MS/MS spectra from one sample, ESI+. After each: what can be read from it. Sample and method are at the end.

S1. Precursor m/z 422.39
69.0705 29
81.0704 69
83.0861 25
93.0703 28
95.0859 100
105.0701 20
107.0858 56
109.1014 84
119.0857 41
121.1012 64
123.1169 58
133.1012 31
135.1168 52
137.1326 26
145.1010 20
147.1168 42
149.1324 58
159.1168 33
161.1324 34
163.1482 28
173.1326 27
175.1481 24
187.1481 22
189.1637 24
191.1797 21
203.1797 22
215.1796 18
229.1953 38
By mass alone: 173.1326 C13H17+, 163.1482 C12H19+, 161.1324 C12H17+, 137.1326 C10H17+, 119.0857 C9H11+, 109.1014 C8H13+, 107.0858 C8H11+, 105.0701 C8H9+, 95.0859 C7H11+, 93.0703 C7H9+, 83.0861 C6H11+, 81.0704 C6H9+, 69.0705 C5H9+. No confident formula. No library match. Eluted at 8.6 min.

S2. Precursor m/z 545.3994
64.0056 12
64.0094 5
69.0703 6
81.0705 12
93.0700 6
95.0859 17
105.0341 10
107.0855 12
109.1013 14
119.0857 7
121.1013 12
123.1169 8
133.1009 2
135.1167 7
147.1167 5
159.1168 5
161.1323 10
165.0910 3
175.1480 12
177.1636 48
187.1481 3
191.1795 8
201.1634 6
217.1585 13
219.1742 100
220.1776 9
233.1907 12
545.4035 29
By mass alone: 161.1323 C12H17+, 119.0857 C9H11+, 109.1013 C8H13+, 107.0855 C8H11+, 95.0859 C7H11+, 93.0700 C7H9+, 81.0705 C6H9+, 69.0703 C5H9+. No confident formula. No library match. Eluted at 8.9 min.

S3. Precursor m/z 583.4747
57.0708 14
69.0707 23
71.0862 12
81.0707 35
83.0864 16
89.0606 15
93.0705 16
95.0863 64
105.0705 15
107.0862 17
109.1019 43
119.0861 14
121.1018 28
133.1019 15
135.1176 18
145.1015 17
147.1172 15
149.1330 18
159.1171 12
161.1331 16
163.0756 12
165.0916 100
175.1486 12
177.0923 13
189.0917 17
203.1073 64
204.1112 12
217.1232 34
By mass alone: 165.0916 C10H13O2+, 161.1331 C12H17+, 119.0861 C9H11+, 109.1019 C8H13+, 107.0862 C8H11+, 105.0705 C8H9+, 93.0705 C7H9+, 71.0862 C5H11+. No confident formula. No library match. Eluted at 9.0 min.

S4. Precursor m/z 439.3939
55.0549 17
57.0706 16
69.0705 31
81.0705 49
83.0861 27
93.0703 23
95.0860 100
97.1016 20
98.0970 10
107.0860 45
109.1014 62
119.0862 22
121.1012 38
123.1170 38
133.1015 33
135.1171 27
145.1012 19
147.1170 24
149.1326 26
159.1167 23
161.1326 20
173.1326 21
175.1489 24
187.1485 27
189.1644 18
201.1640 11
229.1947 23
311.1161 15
By mass alone: 173.1326 C13H17+, 161.1326 C12H17+, 119.0862 C9H11+, 109.1014 C8H13+, 107.0860 C8H11+, 98.0970 C6H12N+, 97.1016 C7H13+, 95.0860 C7H11+, 93.0703 C7H9+, 83.0861 C6H11+, 81.0705 C6H9+, 69.0705 C5H9+. No confident formula. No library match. Eluted at 9.2 min.

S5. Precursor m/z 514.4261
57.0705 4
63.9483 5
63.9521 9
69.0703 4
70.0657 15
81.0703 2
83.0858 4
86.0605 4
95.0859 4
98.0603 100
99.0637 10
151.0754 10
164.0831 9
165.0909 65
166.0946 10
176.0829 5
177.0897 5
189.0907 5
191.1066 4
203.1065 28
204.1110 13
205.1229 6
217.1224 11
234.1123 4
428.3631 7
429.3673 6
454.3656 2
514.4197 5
By mass alone: 98.0603 C5H8NO+, 70.0657 C4H8N+. No confident formula. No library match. Eluted at 9.5 min.

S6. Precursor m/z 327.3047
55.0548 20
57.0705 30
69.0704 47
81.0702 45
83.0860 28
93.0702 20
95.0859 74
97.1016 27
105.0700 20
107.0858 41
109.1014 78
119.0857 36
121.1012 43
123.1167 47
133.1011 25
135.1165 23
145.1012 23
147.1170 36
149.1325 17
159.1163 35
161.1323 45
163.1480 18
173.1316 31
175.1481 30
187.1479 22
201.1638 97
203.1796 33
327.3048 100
By mass alone: 163.1480 C12H19+, 161.1323 C12H17+, 119.0857 C9H11+, 109.1014 C8H13+, 107.0858 C8H11+, 105.0700 C8H9+, 97.1016 C7H13+, 95.0859 C7H11+, 93.0702 C7H9+, 83.0860 C6H11+, 81.0702 C6H9+, 69.0704 C5H9+, 57.0705 C4H9+, 55.0548 C4H7+. No confident formula. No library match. Eluted at 9.9 min.

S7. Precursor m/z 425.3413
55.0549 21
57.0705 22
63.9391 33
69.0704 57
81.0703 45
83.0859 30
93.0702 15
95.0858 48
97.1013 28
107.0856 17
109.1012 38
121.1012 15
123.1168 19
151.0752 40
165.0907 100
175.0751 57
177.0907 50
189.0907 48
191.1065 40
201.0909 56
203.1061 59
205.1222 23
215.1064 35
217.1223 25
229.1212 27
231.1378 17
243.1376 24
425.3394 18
By mass alone: 109.1012 C8H13+, 107.0856 C8H11+, 97.1013 C7H13+, 95.0858 C7H11+, 93.0702 C7H9+, 83.0859 C6H11+, 81.0703 C6H9+, 69.0704 C5H9+, 57.0705 C4H9+, 55.0549 C4H7+. No confident formula. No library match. Eluted at 10.2 min.

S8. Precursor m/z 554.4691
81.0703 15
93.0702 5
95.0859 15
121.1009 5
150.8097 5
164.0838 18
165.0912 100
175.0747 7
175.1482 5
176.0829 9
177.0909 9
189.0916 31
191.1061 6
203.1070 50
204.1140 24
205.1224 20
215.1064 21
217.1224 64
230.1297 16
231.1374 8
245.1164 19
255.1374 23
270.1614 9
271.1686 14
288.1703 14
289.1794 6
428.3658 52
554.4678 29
By mass alone: 95.0859 C7H11+, 93.0702 C7H9+, 81.0703 C6H9+. No confident formula. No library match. Eluted at 10.7 min.

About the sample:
Source: Euphorbiaceae
Instrument: Q-Exactive Plus
Preparation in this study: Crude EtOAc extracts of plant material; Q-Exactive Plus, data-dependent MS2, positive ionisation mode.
Method: Q-Exactive Plus, ddMS2, positive mode
Setting: New Caledonia
Material: plant crude extract
Extract: ethyl acetate
Dataset: New Caledonian Euphorbiaceae part1
Accession: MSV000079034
